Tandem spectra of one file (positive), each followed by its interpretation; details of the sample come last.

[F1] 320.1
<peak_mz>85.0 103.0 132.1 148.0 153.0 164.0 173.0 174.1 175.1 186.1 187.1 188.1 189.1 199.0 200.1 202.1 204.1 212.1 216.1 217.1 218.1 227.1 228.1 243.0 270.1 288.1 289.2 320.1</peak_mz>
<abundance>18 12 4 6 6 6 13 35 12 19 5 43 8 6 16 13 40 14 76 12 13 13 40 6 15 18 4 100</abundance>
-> Tentative composition C17H22NO5+. Estimated probability 0.56. Observed at 122 s.
Candidates for C17H21NO5 [M+H]+, with the chance of each: COc1c(CC2OC2(C)CO)c(=O)n(C)c2c(OC)cccc12: 0.16; COc1c(CC(O)C(C)C)c(=O)n(C)c2c3c(ccc12)OCO3: 0.04; C=C(C)C(Cc1c(OC)c2cccc(OC)c2n(C)c1=O)OO: 0.04; none of these: 0.76

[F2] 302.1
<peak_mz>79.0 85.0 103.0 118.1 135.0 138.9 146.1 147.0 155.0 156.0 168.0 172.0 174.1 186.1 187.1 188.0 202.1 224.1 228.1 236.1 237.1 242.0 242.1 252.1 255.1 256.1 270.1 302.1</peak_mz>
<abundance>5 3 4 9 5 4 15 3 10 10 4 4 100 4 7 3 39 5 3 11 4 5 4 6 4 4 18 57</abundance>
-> Ion C17H20NO4+, likely [M+H]+ of C17H19NO4; structure open. Estimated probability 0.73. Observed at 148 s.

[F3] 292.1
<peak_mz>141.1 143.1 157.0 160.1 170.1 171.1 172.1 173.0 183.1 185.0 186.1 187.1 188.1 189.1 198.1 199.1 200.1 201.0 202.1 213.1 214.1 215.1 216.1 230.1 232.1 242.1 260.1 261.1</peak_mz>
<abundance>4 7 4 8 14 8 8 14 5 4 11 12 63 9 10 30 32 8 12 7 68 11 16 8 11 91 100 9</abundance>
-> Ion C15H18NO5+, likely [M+H]+ of C15H17NO5; structure open. Estimated probability 0.79. Observed at 150 s.

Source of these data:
Mass spectrometer: Maxis II HD Bruker q-TOF
Sample: run type: standard
Study: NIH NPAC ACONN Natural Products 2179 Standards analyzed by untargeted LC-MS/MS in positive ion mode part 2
